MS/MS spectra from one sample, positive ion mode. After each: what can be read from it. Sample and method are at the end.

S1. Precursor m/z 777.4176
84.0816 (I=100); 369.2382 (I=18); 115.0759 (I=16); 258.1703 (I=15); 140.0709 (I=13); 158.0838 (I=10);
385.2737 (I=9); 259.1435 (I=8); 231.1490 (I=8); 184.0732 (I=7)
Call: Fragments with one fitting formula: 140.0709 C7H10NO2+, 115.0759 C6H11O2+, 84.0816 C5H10N+. Often a marker: 84.0816 (lysine or pipecolate immonium); isomers are possible. No confident formula. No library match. tR 12.4 min.

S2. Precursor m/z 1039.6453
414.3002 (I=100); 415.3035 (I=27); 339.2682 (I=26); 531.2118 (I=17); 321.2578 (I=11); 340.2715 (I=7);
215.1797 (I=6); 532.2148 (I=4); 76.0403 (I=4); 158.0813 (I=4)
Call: Ion C58H91N2O14+, likely [2M+H]+ of C29H45NO7; structure open. Another ion of the same compound would help confirm this. (p = 0.80). tR 12.4 min.
Peaks: 414.3002 C26H40NO3+; 339.2682 C24H35O+; 321.2578 C24H33+; 215.1797 C16H23+; 158.0813 C7H12NO3+; 76.0403 C2H6NO2+

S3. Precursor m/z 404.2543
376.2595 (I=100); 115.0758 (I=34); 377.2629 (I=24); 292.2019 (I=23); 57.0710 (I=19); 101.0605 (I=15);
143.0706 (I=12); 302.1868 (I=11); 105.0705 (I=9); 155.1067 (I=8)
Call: Tentative composition C22H34N3O4+. A better scan would help confirm this. (p = 0.80). tR 12.4 min.
Peaks: 376.2595 C21H34N3O3+ (loss of CO); 302.1868 C17H24N3O2+; 292.2019 C16H26N3O2+; 155.1067 C9H15O2+; 115.0758 C6H11O2+; 105.0705 C8H9+; 101.0605 C5H9O2+

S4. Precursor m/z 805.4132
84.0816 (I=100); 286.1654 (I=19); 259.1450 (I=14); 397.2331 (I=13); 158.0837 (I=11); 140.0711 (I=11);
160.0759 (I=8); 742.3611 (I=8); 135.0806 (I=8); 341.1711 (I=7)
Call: Fragments with one fitting formula: 140.0711 C7H10NO2+, 84.0816 C5H10N+. Often a marker: 84.0816 (lysine or pipecolate immonium); isomers are possible. No confident formula. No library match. tR 12.4 min.

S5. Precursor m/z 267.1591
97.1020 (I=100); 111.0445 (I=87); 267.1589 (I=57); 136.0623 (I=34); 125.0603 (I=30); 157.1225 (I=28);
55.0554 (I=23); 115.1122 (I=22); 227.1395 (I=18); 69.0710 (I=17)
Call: Fragments with one fitting formula: 125.0603 C7H9O2+, 115.1122 C7H15O+, 111.0445 C6H7O2+, 97.1020 C7H13+. No confident formula. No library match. tR 12.4 min.

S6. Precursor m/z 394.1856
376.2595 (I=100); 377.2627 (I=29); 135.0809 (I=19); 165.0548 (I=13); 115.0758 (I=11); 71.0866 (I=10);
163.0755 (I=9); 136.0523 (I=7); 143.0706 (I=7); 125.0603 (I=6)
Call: Tentative composition C20H28NO7+. Some main peaks are unassigned, so the spectrum may be mixed. tR 12.4 min.

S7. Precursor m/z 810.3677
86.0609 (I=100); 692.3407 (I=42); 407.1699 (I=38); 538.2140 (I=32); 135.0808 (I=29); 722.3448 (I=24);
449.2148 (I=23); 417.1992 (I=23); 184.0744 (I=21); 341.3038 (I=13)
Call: Fragments with one fitting formula: 135.0808 C9H11O+, 86.0609 C4H8NO+. No confident formula. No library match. tR 12.4 min.

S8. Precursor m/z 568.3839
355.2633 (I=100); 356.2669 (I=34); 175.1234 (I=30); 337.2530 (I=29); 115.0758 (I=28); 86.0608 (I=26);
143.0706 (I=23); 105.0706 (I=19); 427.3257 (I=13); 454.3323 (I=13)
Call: Tentative composition C31H54NO8+. tR 12.4 min.

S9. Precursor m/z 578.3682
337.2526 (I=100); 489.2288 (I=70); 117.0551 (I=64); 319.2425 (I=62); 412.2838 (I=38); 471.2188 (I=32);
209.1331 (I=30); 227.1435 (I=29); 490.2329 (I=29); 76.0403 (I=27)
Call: Tentative composition C32H52NO8+. (p = 0.70). tR 12.4 min.
Peaks: 337.2526 C24H33O+; 227.1435 C16H19O+; 209.1331 C16H17+; 117.0551 C5H9O3+; 76.0403 C2H6NO2+

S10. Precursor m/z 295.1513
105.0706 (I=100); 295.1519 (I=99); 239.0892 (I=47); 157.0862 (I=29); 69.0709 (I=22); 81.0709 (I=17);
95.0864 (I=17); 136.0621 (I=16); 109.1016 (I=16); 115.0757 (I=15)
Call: Tentative composition C14H24NaO5+. Another ion of the same compound would help confirm this. (p = 0.58). tR 12.4 min.
Peaks: 295.1519 precursor; 239.0892 C10H16NaO5+ (loss of C4H8); 157.0862 C8H13O3+; 115.0757 C6H11O2+; 109.1016 C8H13+; 105.0706 C8H9+; 95.0864 C7H11+; 81.0709 C6H9+; 69.0709 C5H9+

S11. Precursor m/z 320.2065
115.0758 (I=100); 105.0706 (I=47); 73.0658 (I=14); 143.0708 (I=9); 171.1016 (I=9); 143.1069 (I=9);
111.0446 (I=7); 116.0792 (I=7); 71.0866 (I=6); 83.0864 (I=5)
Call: Ion C15H30NO6+, likely [M+NH4]+ of C15H26O6; structure open. (p = 0.86). tR 12.4 min.
Peaks: 171.1016 C9H15O3+; 143.1069 C8H15O2+; 115.0758 C6H11O2+; 111.0446 C6H7O2+; 105.0706 C8H9+; 83.0864 C6H11+; 73.0658 C4H9O+; 71.0866 C5H11+

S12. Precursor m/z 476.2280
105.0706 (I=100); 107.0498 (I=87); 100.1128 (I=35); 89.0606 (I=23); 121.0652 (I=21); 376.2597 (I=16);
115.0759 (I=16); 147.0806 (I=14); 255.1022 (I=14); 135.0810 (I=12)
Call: Tentative composition C25H34NO8+. (p = 0.53). tR 12.4 min.
Peaks: 255.1022 C16H15O3+; 147.0806 C10H11O+; 135.0810 C9H11O+; 121.0652 C8H9O+; 115.0759 C6H11O2+; 107.0498 C7H7O+; 105.0706 C8H9+; 89.0606 C4H9O2+

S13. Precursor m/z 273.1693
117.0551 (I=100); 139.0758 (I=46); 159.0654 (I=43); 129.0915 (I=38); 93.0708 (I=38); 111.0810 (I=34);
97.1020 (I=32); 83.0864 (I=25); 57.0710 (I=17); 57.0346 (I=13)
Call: Tentative composition C14H25O5+. (p = 0.80). tR 12.4 min.
Structure candidates for C14H24O5 [M+H]+, most likely first: CC(=O)OC1CCC2(C)OC1(C)OC2OC(C)(C)C, p=0.13; something else, p=0.87
Peaks: 159.0654 C7H11O4+; 139.0758 C8H11O2+; 129.0915 C7H13O2+; 117.0551 C5H9O3+; 111.0810 C7H11O+; 97.1020 C7H13+; 93.0708 C7H9+; 83.0864 C6H11+; 57.0710 C4H9+

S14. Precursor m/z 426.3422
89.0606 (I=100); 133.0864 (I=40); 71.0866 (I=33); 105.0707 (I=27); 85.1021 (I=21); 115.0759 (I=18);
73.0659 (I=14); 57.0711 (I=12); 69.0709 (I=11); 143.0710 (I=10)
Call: Fragments with one fitting formula: 133.0864 C6H13O3+, 115.0759 C6H11O2+, 105.0707 C8H9+, 89.0606 C4H9O2+, 85.1021 C6H13+. Often a marker: 133.0864 (polyethylene glycol unit), 89.0606 (polyethylene glycol unit); isomers are possible. No confident formula. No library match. tR 12.4 min.

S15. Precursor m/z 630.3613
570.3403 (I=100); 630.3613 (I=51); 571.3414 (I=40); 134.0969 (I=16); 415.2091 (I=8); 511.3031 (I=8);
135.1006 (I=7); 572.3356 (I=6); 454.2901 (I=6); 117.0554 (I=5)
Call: Tentative composition C33H53NNaO9+. (p = 0.53). tR 12.4 min.
Peaks: 630.3613 precursor; 570.3403 C31H49NNaO7+ (loss of C2H4O2); 511.3031 C29H44NaO6+; 415.2091 C22H32NaO6+; 134.0969 C9H12N+; 117.0554 C5H9O3+

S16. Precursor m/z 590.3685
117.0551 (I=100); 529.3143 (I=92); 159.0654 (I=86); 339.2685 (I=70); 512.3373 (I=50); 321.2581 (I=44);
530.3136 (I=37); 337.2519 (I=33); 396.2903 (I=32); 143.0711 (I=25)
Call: Ion C33H52NO8+, likely [M+H]+ of C33H51NO8; structure open. (p = 0.85). tR 12.5 min.
Peaks: 530.3136 C30H44NO7+ (loss of C3H8O); 512.3373 C31H46NO5+ (loss of C2H6O3); 396.2903 C26H38NO2+; 339.2685 C24H35O+; 337.2519 C24H33O+; 321.2581 C24H33+; 159.0654 C7H11O4+; 117.0551 C5H9O3+

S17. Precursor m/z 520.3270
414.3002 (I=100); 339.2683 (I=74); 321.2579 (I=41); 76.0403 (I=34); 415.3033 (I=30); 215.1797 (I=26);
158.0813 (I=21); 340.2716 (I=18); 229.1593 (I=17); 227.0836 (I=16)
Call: Ion C29H46NO7+, likely [M+H]+ of C29H45NO7; structure open. (p = 0.80). tR 12.5 min.
Structure candidates for C29H45NO7 [M+H]+, most likely first: CC(=O)C(=O)OC1CCC2(C)C(CCC3C2CC(O)C2(C)C(C(C)CCC(=O)NCC(=O)O)CCC32)C1 (in silico), p=0.10; something else, p=0.90
Peaks: 414.3002 C26H40NO3+; 339.2683 C24H35O+; 321.2579 C24H33+; 229.1593 C16H21O+; 215.1797 C16H23+; 158.0813 C7H12NO3+; 76.0403 C2H6NO2+

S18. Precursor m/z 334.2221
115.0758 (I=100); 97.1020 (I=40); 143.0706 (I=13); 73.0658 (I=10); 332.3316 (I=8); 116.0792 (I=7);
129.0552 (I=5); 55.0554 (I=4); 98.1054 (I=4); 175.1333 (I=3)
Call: Ion C16H32NO6+, likely [M+NH4]+ of C16H28O6; structure open. (p = 0.86). tR 12.5 min.
Peaks: 129.0552 C6H9O3+; 115.0758 C6H11O2+; 97.1020 C7H13+; 73.0658 C4H9O+

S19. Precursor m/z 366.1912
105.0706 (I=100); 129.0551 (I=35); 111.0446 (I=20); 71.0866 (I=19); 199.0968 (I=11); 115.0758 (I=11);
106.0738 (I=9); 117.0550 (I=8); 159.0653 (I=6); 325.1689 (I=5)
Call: Tentative composition C19H28NO6+. (p = 0.55). tR 12.5 min.
Peaks: 199.0968 C10H15O4+; 159.0653 C7H11O4+; 129.0551 C6H9O3+; 117.0550 C5H9O3+; 115.0758 C6H11O2+; 111.0446 C6H7O2+; 105.0706 C8H9+; 71.0866 C5H11+

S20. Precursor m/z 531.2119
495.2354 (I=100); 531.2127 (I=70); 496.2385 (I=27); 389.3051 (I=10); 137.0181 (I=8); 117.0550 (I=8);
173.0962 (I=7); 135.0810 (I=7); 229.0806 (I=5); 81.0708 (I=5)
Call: Ion C27H37ClNaO7+, likely [M+Na]+ of C27H37ClO7; structure open. Likely class: Benzene and substituted derivatives. Another ion of the same compound would help confirm this. (p = 0.88). tR 12.5 min.
Peaks: 531.2127 precursor; 495.2354 C27H36NaO7+ (loss of HCl); 173.0962 C12H13O+; 135.0810 C9H11O+; 117.0550 C5H9O3+; 81.0708 C6H9+

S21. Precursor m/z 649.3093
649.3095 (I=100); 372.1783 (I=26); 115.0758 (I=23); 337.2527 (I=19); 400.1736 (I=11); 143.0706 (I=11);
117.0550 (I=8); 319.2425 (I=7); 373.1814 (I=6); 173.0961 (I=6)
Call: Fragments with one fitting formula: 117.0550 C5H9O3+, 115.0758 C6H11O2+. Formula candidates: C29H50N2O12P+ (100% of fragment height); C34H46N2NaO9+ (100% of fragment height). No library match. tR 12.5 min.

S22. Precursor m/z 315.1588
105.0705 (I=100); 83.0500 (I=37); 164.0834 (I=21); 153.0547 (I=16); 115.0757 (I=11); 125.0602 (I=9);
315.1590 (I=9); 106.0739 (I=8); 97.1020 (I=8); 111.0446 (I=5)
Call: Ion C19H23O4+, likely [M+H]+ of C19H22O4; structure open. (p = 0.86). tR 12.5 min.
Peaks: 315.1590 precursor; 164.0834 C10H12O2+•; 153.0547 C8H9O3+; 125.0602 C7H9O2+; 115.0757 C6H11O2+; 111.0446 C6H7O2+; 105.0705 C8H9+; 97.1020 C7H13+; 83.0500 C5H7O+

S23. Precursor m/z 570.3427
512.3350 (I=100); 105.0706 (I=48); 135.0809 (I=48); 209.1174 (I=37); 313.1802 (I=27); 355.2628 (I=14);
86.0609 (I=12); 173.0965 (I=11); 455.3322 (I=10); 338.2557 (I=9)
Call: Fragments with one fitting formula: 135.0809 C9H11O+, 105.0706 C8H9+, 86.0609 C4H8NO+. No confident formula. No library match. tR 12.5 min.

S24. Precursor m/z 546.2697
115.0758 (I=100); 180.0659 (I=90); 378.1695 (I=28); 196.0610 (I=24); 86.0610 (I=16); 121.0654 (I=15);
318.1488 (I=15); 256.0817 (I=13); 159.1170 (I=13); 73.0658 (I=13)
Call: Ion C29H40NO9+, likely [M+H]+ of C29H39NO9; structure open. (p = 0.79). tR 12.5 min.
Peaks: 378.1695 C20H26O7+•; 256.0817 C11H14NO6+; 196.0610 C9H10NO4+; 180.0659 C9H10NO3+; 159.1170 C12H15+; 121.0654 C8H9O+; 115.0758 C6H11O2+; 86.0610 C4H8NO+; 73.0658 C4H9O+

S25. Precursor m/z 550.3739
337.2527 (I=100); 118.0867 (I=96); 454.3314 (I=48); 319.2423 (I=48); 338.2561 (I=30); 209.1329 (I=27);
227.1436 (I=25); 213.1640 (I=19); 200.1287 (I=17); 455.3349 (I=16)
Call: Ion C31H52NO7+, likely [M+H]+ of C31H51NO7; structure open. Likely class: Steroids and steroid derivatives. (p = 0.96). tR 12.5 min.
Peaks: 454.3314 C29H44NO3+ (loss of C2H8O4); 227.1436 C16H19O+; 213.1640 C16H21+; 209.1329 C16H17+; 200.1287 C10H18NO3+; 118.0867 C5H12NO2+

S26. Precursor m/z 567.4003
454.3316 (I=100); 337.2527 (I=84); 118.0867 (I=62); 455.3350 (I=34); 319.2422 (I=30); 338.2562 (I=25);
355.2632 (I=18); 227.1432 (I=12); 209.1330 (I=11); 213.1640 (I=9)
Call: Ion C31H55N2O7+, likely [M+NH4]+ of C31H51NO7; structure open. tR 12.5 min.

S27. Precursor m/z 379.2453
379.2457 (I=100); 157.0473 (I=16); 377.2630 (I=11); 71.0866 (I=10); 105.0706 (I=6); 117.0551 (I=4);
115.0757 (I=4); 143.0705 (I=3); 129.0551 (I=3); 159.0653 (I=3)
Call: Fragments with one fitting formula: 129.0551 C6H9O3+, 117.0551 C5H9O3+, 115.0757 C6H11O2+, 105.0706 C8H9+. No confident formula. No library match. tR 12.5 min.

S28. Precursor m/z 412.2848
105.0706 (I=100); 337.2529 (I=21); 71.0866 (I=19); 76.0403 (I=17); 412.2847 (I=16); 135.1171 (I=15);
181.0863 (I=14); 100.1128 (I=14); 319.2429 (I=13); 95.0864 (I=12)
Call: Ion C26H38NO3+, likely [M+H-2H2O]+ of C26H41NO5; structure open. (p = 0.86). tR 12.5 min.
Peaks: 412.2847 precursor; 337.2529 C24H33O+ (loss of C2H5NO2); 319.2429 C24H31+ (loss of C2H7NO3); 181.0863 C10H13O3+; 135.1171 C10H15+; 105.0706 C8H9+; 100.1128 C6H14N+; 95.0864 C7H11+; 76.0403 C2H6NO2+; 71.0866 C5H11+

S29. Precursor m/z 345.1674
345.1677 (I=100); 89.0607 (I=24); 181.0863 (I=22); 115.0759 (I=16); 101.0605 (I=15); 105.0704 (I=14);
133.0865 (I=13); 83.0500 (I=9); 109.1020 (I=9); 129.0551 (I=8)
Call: Ion C18H26NaO5+, likely [M+Na]+ of C18H26O5; structure open. Another ion of the same compound would help confirm this. (p = 0.80). tR 12.5 min.
Peaks: 345.1677 precursor; 181.0863 C10H13O3+; 129.0551 C6H9O3+; 115.0759 C6H11O2+; 109.1020 C8H13+; 105.0704 C8H9+; 101.0605 C5H9O2+; 83.0500 C5H7O+

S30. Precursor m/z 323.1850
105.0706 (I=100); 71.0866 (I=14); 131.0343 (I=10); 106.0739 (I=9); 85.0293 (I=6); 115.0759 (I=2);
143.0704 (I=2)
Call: Ion C18H27O5+, likely [M+H]+ of C18H26O5; structure open. (p = 0.86). tR 12.5 min.
Peaks: 131.0343 C5H7O4+; 105.0706 C8H9+; 85.0293 C4H5O2+; 71.0866 C5H11+

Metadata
Source: Fusarium fujikuroi
Mass spectrometer: Q Exactive
Study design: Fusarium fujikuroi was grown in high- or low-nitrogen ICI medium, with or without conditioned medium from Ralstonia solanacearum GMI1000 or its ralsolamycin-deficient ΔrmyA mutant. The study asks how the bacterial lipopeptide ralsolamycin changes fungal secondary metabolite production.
Sample metadata: medium: high-nitrogen ICI medium (60 mM NH4NO3); treatment: unconditioned medium control; material: culture extract
Project: Fusarium
Keywords: Co-Culture 10% ICI 100% ICI
